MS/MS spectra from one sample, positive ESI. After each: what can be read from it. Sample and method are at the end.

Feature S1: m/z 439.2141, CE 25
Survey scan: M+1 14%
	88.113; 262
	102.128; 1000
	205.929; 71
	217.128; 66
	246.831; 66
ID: Low-mass fragments fit 102.128 C6H16N+, 88.113 C5H14N+. Formula: undetermined. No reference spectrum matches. Elutes at 1259 s.

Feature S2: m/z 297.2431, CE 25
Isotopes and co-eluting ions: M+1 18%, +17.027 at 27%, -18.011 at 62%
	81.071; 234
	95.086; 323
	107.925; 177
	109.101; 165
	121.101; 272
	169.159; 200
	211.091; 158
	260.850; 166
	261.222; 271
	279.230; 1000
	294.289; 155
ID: Ion formula C18H33O3+; adduct and structure open. Elutes at 1261 s.

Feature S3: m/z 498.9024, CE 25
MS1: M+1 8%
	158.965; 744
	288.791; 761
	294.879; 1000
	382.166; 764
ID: Likely inorganic or metal-containing ion. Elutes at 1254 s.

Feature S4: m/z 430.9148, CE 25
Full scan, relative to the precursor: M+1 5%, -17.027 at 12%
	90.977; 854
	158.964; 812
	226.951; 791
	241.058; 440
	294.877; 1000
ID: Likely inorganic or metal-containing ion. Elutes at 1260 s.

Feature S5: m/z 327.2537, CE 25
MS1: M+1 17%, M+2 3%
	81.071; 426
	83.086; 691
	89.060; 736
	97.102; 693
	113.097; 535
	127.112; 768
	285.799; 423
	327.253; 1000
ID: Ion formula C19H35O4+; adduct and structure open. This scan alone may not settle the call. Elutes at 1261 s.
Peak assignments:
- 327.253 = precursor
- 127.112 = C8H15O+
- 113.097 = C7H13O+
- 97.102 = C7H13+
- 83.086 = C6H11+
- 81.071 = C6H9+

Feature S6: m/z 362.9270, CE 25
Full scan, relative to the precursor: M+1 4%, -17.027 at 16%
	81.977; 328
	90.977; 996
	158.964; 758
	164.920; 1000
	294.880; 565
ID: Likely inorganic or metal-containing ion. Elutes at 1262 s.

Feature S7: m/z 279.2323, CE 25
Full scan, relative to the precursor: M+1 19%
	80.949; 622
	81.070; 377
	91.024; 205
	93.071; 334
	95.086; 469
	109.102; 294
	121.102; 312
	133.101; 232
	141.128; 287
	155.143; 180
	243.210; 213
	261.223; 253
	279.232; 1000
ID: Ion formula C18H31O2+; adduct and structure open. Elutes at 1257 s.
Peak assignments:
- 279.232 = precursor
- 261.223 = C18H29O+
- 155.143 = C10H19O+
- 141.128 = C9H17O+
- 133.101 = C10H13+
- 121.102 = C9H13+
- 109.102 = C8H13+
- 95.086 = C7H11+
- 93.071 = C7H9+
- 81.070 = C6H9+

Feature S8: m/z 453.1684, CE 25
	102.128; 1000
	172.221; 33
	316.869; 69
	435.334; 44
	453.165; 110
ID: Low-mass fragments fit 102.128 C6H16N+. Candidate ion formulas, none certain: C21H29N2O7S+ (55% of fragment height). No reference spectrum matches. The spectrum may be mixed. Elutes at 1256 s.

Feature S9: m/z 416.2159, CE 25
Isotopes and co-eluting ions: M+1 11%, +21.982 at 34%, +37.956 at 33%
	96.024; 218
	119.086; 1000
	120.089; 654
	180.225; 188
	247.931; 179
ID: Ion formula probably C24H31O6+. What was isolated is the M+1 isotope of that ion. Elutes at 1258 s.

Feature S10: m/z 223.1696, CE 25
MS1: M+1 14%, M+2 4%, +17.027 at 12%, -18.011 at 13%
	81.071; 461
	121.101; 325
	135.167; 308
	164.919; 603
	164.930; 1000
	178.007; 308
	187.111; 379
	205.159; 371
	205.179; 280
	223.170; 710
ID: Ion formula probably C14H23O2+. This scan alone may not settle the call. Some main peaks are unassigned, so the spectrum may be mixed. Elutes at 1263 s.

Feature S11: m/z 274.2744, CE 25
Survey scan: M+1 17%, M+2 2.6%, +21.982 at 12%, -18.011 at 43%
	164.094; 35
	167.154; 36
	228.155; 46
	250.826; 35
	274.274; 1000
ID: Ion formula probably C16H36NO2+. Elutes at 1258 s.

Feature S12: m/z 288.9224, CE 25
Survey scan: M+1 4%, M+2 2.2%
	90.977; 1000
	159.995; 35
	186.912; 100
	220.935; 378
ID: Likely inorganic or metal-containing ion. Elutes at 1262 s.

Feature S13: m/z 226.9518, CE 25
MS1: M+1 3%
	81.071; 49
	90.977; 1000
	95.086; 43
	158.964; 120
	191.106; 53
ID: Reads as salt cluster ion (C3HO4F3Na3+). Elutes at 1257 s.

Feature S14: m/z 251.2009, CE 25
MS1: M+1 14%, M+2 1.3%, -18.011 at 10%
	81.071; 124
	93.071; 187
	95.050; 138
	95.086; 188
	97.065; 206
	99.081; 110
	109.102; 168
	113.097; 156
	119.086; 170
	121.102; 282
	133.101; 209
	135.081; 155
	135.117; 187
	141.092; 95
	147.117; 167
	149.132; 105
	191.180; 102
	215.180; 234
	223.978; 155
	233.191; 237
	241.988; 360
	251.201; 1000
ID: Ion formula C16H27O2+; adduct and structure open. Elutes at 1259 s.
Peak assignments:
- 251.201 = precursor
- 233.191 = C16H25O+
- 215.180 = C16H23+
- 191.180 = C14H23+
- 149.132 = C11H17+
- 147.117 = C11H15+
- 141.092 = C8H13O2+
- 135.117 = C10H15+
- 135.081 = C9H11O+
- 133.101 = C10H13+
- 121.102 = C9H13+
- 119.086 = C9H11+
- 113.097 = C7H13O+
- 109.102 = C8H13+
- 99.081 = C6H11O+
- 97.065 = C6H9O+
- 95.086 = C7H11+
- 95.050 = C6H7O+
- 93.071 = C7H9+
- 81.071 = C6H9+

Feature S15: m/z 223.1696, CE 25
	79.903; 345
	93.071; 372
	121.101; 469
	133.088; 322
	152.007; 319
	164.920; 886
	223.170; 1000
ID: Ion formula probably C14H23O2+. This scan alone may not settle the call. The spectrum may be mixed. Elutes at 1254 s.

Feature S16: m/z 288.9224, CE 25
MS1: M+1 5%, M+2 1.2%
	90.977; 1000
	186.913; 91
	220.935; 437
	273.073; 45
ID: Likely inorganic or metal-containing ion. Elutes at 1255 s.

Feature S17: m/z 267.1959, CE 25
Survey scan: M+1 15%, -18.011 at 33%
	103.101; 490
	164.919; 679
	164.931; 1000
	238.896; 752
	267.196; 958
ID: Ion formula probably C16H27O3+. This scan alone may not settle the call. Some main peaks are unassigned, so the spectrum may be mixed. Elutes at 1257 s.

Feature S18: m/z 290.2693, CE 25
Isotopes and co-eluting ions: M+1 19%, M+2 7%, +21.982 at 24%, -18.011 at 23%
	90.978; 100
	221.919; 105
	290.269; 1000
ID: Ion formula probably C16H36NO3+. This scan alone may not settle the call. Elutes at 1259 s.

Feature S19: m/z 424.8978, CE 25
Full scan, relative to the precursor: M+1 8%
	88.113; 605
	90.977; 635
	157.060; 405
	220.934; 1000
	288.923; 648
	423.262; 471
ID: Likely inorganic or metal-containing ion. Elutes at 1258 s.

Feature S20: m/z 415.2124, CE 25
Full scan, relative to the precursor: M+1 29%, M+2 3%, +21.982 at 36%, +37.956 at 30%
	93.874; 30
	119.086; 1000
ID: Ion formula probably C24H31O6+. This scan alone may not settle the call. Elutes at 1257 s.
Candidates, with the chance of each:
- Schizandrin, COc1cc2c(c(OC)c1OC)-c1c(cc(OC)c(OC)c1OC)CC(C)(O)C(C)C2 as [M+H-H2O]+, p=12%
- Dimethyldibenzylidene sorbitol, Cc1ccc(C2OC3COC(c4ccc(C)c(C)c4)OC3C(C(O)CO)O2)cc1C as [M+H]+, p=6%
- CCc1ccc(C2OC3COC(c4ccc(CC)cc4)OC3C(C(O)CO)O2)cc1 as [M+H]+, p=4%
- not listed, p=78%
Peak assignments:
- 119.086 = C9H11+

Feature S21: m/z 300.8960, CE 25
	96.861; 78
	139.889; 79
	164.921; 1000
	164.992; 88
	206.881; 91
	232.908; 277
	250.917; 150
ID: Likely inorganic or metal-containing ion. Elutes at 1254 s.

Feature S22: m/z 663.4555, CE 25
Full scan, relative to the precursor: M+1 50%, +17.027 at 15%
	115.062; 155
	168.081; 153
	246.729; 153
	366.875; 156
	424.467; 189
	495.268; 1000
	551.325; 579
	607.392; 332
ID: Ion formula probably C42H64O4P+. This scan alone may not settle the call. Elutes at 1254 s.

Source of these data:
MS platform: Thermo Q Exactive Orbitrap
Run type: pooled QC
Method: positive ion mode
Sample: sample source: Renal cancer cells (RCC4) Factor Value[Ion; material: Renal cancer cells (RCC4); chromatography: Reversed phase; ACQUITY UPLC CSH C18 (150 x 2.1mm,1.7um)
Project: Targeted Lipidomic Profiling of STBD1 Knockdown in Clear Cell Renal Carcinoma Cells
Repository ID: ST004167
